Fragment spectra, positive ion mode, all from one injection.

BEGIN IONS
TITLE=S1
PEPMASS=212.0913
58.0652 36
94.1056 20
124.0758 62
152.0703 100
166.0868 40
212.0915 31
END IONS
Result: C10H14NO4+; most likely C10H13NO4 as [M+H]+. No structure assigned. Estimated probability 0.74. The spectrum may be mixed. It comes off at 1.0 min. Collision energy 50.
Peak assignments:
- m/z 58.0652 C3H8N+
- m/z 124.0758 C7H10NO+
- m/z 152.0703 C8H10NO2+
- m/z 166.0868 C9H12NO2+
- m/z 212.0915 C10H14NO4+ precursor

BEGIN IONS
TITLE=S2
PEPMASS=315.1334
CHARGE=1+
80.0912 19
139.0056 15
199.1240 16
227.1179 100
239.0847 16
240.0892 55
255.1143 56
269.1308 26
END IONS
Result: Composition C17H19N2O4+; not identified further. A better scan would help confirm this. Estimated probability 0.91. It comes off at 1.0 min. Collision energy 50.
Peak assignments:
- m/z 227.1179 C14H15N2O+
- m/z 240.0892 C14H12N2O2+•

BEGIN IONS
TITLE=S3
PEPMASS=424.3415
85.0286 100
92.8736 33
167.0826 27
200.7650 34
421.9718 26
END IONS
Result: Ion formula probably C25H46NO4+. Much of the strong signal is not assigned to this ion. It comes off at 1.0 min. Collision energy 50.

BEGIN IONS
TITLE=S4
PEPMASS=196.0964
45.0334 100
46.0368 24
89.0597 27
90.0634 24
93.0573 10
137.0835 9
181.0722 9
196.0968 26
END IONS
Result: Ion formula probably C10H14NO3+. Estimated probability 0.57. The spectrum may be mixed. It comes off at 1.0 min. Collision energy 50.
Peak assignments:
- m/z 45.0334 C2H5O+
- m/z 89.0597 C4H9O2+
- m/z 196.0968 C10H14NO3+ precursor

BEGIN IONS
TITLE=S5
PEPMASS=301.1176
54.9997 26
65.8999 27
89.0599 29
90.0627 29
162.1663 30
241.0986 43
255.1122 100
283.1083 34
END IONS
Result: Ion formula probably C16H17N2O4+. Estimated probability 0.86. It comes off at 1.0 min. Collision energy 50.
Ranked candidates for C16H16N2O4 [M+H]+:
- Vertilecanin B methy ester, COC(=O)CNC(=O)c1ccc(C(O)c2ccccc2)cn1: 0.10
- C=CCc1c(OCC(=O)O)ccc2ncn(CC=C)c(=O)c12: 0.03
- other: 0.87
Peak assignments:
- m/z 255.1122 C15H15N2O2+
- m/z 283.1083 C16H15N2O3+

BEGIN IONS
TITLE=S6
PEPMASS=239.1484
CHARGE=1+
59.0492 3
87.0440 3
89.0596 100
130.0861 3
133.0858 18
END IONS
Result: Likely pentaethylene glycol, OCCOCCOCCOCCOCCO (C10H22O6, [M+H]+). Likely class: Organooxygen compounds. Estimated probability 0.89. It comes off at 1.0 min. Collision energy 50.
Ranked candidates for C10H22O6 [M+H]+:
- pentaethylene glycol, OCCOCCOCCOCCOCCO: 0.89
- other: 0.11
Peak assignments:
- m/z 89.0596 C4H9O2+
- m/z 133.0858 C6H13O3+

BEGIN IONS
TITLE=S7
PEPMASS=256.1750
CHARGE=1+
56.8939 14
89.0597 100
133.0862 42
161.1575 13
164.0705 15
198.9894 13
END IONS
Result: Tentatively pentaethylene glycol, OCCOCCOCCOCCOCCO (C10H22O6, [M+NH4]+). Estimated probability 0.57. It comes off at 1.0 min. Collision energy 50.
Ranked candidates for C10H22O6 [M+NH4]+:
- pentaethylene glycol, OCCOCCOCCOCCOCCO: 0.57
- other: 0.43
Peak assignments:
- m/z 89.0597 C4H9O2+
- m/z 133.0862 C6H13O3+

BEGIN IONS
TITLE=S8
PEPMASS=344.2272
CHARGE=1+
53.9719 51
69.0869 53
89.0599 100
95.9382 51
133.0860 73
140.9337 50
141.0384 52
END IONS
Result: Tentatively heptaethylene glycol, OCCOCCOCCOCCOCCOCCOCCO (C14H30O8, [M+NH4]+). Estimated probability 0.69. It comes off at 1.1 min. Collision energy 50.
Ranked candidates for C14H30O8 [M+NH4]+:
- heptaethylene glycol, OCCOCCOCCOCCOCCOCCOCCO: 0.69
- other: 0.31
Peak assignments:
- m/z 89.0599 C4H9O2+
- m/z 133.0860 C6H13O3+
- m/z 141.0384 C3H9O6+

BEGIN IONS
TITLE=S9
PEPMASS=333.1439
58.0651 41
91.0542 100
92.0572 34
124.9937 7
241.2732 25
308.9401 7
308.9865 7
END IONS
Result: Ion formula probably C17H21N2O5+. A better scan would help confirm this. Estimated probability 0.89. The spectrum may be mixed. It comes off at 1.1 min. Collision energy 50.
Peak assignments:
- m/z 58.0651 C3H8N+
- m/z 91.0542 C7H7+

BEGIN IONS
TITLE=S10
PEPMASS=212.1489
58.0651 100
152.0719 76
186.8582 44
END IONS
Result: Ion formula probably C8H22NO5+. It comes off at 1.1 min. Collision energy 50.

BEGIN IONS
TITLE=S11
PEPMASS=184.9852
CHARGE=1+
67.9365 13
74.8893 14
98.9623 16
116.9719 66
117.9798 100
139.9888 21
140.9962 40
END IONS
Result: Likely inorganic or metal-containing ion. Estimated probability 0.80. It comes off at 1.1 min. Collision energy 50.

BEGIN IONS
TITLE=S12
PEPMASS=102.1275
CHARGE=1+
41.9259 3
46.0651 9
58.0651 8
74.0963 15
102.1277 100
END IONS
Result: [M+H]+ of C6H15N; a weak lead is Triethylamine, CCN(CC)CC or something close to it. Likely class: Organonitrogen compounds. Estimated probability 0.51. It comes off at 1.1 min. Collision energy 50.
Ranked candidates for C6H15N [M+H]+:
- Triethylamine, CCN(CC)CC: 0.48
- other: 0.52
Peak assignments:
- m/z 46.0651 C2H8N+
- m/z 58.0651 C3H8N+
- m/z 74.0963 C4H12N+
- m/z 102.1277 C6H16N+ precursor

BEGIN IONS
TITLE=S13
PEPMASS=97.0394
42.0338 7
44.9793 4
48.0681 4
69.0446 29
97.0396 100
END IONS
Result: C4H5N2O+; most likely C4H4N2O as [M+H]+. No structure assigned. Estimated probability 0.86. It comes off at 1.1 min. Collision energy 50.
Ranked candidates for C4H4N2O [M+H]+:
- Pyrimidone, Oc1ncccn1: 0.32
- other: 0.68
Peak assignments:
- m/z 42.0338 C2H4N+
- m/z 69.0446 C3H5N2+
- m/z 97.0396 C4H5N2O+ precursor

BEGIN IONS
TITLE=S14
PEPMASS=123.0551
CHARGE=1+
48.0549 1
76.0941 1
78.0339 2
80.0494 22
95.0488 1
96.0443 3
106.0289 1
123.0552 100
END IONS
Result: [M+H]+ of C6H6N2O; probably Nicotinamide, NC(=O)c1cccnc1 or a near isomer. Estimated probability 0.72. It comes off at 1.1 min. Collision energy 50.
Ranked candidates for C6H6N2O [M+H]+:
- Nicotinamide, NC(=O)c1cccnc1: 0.44
- other: 0.56
Peak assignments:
- m/z 78.0339 C5H4N+
- m/z 80.0494 C5H6N+
- m/z 96.0443 C5H6NO+
- m/z 106.0289 C6H4NO+
- m/z 123.0552 C6H7N2O+ precursor

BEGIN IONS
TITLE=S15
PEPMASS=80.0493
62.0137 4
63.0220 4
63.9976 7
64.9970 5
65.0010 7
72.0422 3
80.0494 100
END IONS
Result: Ion formula probably C5H6N+. A better scan would help confirm this. The spectrum may be mixed. It comes off at 1.1 min. Collision energy 50.

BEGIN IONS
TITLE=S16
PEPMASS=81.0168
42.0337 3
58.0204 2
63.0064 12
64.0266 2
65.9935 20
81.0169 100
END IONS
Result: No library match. Formula: undetermined. Mass differences fit H2O to 63.0064. By mass alone: 42.0337 C2H4N+. It comes off at 1.1 min. Collision energy 50.

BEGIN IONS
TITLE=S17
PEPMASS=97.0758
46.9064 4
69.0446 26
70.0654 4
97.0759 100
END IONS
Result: C5H9N2+; most likely C5H8N2 as [M+H]+. No structure assigned. Estimated probability 0.79. The spectrum may be mixed. It comes off at 1.1 min. Collision energy 50.
Peak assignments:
- m/z 69.0446 C3H5N2+
- m/z 70.0654 C4H8N+
- m/z 97.0759 C5H9N2+ precursor

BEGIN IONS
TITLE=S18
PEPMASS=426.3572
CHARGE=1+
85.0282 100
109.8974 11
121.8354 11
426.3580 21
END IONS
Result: Ion formula probably C25H48NO4+. Likely class: Fatty Acyls. Estimated probability 0.83. It comes off at 1.1 min. Collision energy 50.
Peak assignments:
- m/z 85.0282 C4H5O2+
- m/z 426.3580 C25H48NO4+ precursor

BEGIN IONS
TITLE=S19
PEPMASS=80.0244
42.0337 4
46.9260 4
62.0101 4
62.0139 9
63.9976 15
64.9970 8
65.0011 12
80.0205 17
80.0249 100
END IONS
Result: Composition C2H7OS+; not identified further. The selected precursor is its M+1 isotope peak. The spectrum may be mixed. It comes off at 1.1 min. Collision energy 50.

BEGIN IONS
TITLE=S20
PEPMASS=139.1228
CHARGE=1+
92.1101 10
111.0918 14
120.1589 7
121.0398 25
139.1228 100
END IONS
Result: Composition C8H15N2+; not identified further. A better scan would help confirm this. It comes off at 1.1 min. Collision energy 50.

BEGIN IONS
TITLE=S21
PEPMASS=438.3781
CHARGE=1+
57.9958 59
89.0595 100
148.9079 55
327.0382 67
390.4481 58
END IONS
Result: Composition C23H52NO6+; not identified further. A better scan would help confirm this. Much of the strong signal is not assigned to this ion. It comes off at 1.1 min. Collision energy 50.

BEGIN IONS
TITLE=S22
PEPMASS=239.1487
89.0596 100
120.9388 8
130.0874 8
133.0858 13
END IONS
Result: Tentatively pentaethylene glycol, OCCOCCOCCOCCOCCO (C10H22O6, [M+H]+). Estimated probability 0.59. It comes off at 1.1 min. Collision energy 50.
Ranked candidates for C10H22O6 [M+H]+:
- pentaethylene glycol, OCCOCCOCCOCCOCCO: 0.59
- other: 0.41
Peak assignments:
- m/z 89.0596 C4H9O2+
- m/z 133.0858 C6H13O3+

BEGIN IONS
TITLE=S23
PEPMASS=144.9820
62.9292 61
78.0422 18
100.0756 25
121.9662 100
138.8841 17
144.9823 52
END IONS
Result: Likely inorganic or metal-containing ion. Estimated probability 0.65. It comes off at 1.1 min. Collision energy 50.

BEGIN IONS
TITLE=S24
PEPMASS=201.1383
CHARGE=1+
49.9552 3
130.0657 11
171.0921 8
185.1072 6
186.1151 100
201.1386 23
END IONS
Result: C13H17N2+; most likely C13H16N2 as [M+H]+. No structure assigned. Estimated probability 0.89. It comes off at 1.1 min. Collision energy 50.
Peak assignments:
- m/z 130.0657 C9H8N+
- m/z 171.0921 C11H11N2+
- m/z 185.1072 C12H13N2+
- m/z 186.1151 C12H14N2+•
- m/z 201.1386 C13H17N2+ precursor

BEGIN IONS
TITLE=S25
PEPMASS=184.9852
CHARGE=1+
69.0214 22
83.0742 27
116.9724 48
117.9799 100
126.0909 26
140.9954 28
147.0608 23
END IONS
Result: Likely inorganic or metal-containing ion. A better scan would help confirm this. Estimated probability 0.78. It comes off at 1.1 min. Collision energy 50.

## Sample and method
Sample origin: Homo sapiens (uninfected)
Acquired on: Thermo Orbitrap Exploris 240
Health: uninfected
Time: 12 h
Treatment: vehicle (DMSO)
Material: red blood cells
This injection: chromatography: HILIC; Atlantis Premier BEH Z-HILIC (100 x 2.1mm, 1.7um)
Dataset: A Metabolite-Based Resistance Mechanism Against Malaria
